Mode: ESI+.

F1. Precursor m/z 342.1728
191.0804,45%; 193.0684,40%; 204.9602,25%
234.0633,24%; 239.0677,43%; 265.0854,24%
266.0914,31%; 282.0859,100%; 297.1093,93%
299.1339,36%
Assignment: Ion formula probably C20H24NO4+. Retention 105 s.

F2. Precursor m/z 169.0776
84.9724,2%; 101.0012,3%; 102.0001,5%
111.0103,5%; 115.0546,34% [C9H7+ (C2H2N2 lost)]; 116.0525,4%
121.9721,2%; 140.0480,4% [C10H6N+ (CH3N lost)]; 142.0628,4%
169.0763,100% [C11H9N2+ (precursor)]
Assignment: Likely formula C11H8N2 ([M+H]+, ion C11H9N2+). Retention 114 s.
Structure candidates for C11H8N2 [M+H]+, most likely first: Norharman, c1ccc2c(c1)[nH]c1cnccc12: 0.05; Carboline, c1ccc2c(c1)[nH]c1ncccc12: 0.05; something else: 0.90

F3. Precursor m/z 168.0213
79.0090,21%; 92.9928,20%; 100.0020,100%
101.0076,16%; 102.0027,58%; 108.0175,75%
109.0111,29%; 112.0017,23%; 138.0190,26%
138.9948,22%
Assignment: Reads as magnesium adduct ion (MgC5H8N2OS+). Retention 54 s.

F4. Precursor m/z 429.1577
301.0328,8% [C15H9O7+]; 313.0692,5% [C17H13O6+]; 315.0442,3%
327.0857,5% [C18H15O6+]; 357.0940,25% [C19H17O7+ (C4H8O lost)]; 358.0967,4%
369.1320,12% [C21H21O6+ (C2H4O2 lost)]; 370.1337,3%; 411.1416,6% [C23H23O7+ (H2O lost)]
429.1526,100% [C23H25O8+ (precursor)]
Assignment: Ion formula probably C23H25O8+. Retention 191 s.

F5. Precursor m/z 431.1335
163.0741,20% [C10H11O2+]; 191.0694,100% [C11H11O3+]; 229.0580,9% [C6H13O9+]
247.0622,19% [C13H11O5+]; 265.0741,50%; 335.0936,16% [C20H15O5+ (C2H8O4 lost)]
353.0705,6%; 353.1080,61%; 354.1073,7%
395.1135,9% [C22H19O7+ (2 H2O lost)]
Assignment: Ion formula probably C22H23O9+. Retention 173 s.

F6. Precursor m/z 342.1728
191.0846,10% [C15H11+]; 222.0662,21%; 237.0901,23% [C16H13O2+]
265.0865,52% [C17H13O3+ (C3H11NO lost)]; 266.0922,11%; 282.0887,27%
297.1130,100% [C18H17O4+ (C2H7N lost)]; 298.1169,12%; 299.1297,12% [C18H19O4+ (C2H5N lost)]
342.1707,96% [C20H24NO4+ (precursor)]
Assignment: Ion formula C20H24NO4+; adduct and structure open. Likely class: Aporphines. Retention 117 s.
Structure candidates for C20H23NO4 [M+H]+, most likely first: Magnoflorine, COc1cc2c3c(c1[O-])-c1c(ccc(OC)c1O)CC3[N+](C)(C)CC2: 0.30; something else: 0.70

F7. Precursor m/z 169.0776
85.9797,4%; 87.0214,5%; 91.9995,4%
101.0030,18%; 102.9999,9%; 109.0153,17%
115.0549,55% [C9H7+ (C2H2N2 lost)]; 142.0642,14% [C10H8N+ (HCN lost)]; 152.9991,4%
169.0751,100% [C11H9N2+ (precursor)]
Assignment: Likely formula C11H8N2 ([M+H]+, ion C11H9N2+). Retention 111 s.
Structure candidates for C11H8N2 [M+H]+, most likely first: Norharman, c1ccc2c(c1)[nH]c1cnccc12: 0.16; Carboline, c1ccc2c(c1)[nH]c1ncccc12: 0.08; something else: 0.76

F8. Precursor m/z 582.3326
171.1160,12% [C13H15+]; 173.1318,14% [C13H17+]; 183.1164,18% [C14H15+]
201.1266,83% [C14H17O+]; 202.1296,11%; 219.1373,62% [C14H19O2+]
265.1427,41% [C15H21O4+]; 283.1531,100% [C15H23O5+]; 284.1561,11%
301.1034,15% [C24H13+]
Assignment: [2M+NH4]+ of C15H22O5, probably CC(C)(O)C1=CCC23COC(C2)C(O)(C(=O)O)CCC13. Another ion of the same compound would help confirm this. Retention 129 s.

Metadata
MS platform: Maxis II HD Bruker q-TOF
Material: 4,5-dihydroxy-3-propylcyclopent-2-en-1-one
Run type: standard
Dataset: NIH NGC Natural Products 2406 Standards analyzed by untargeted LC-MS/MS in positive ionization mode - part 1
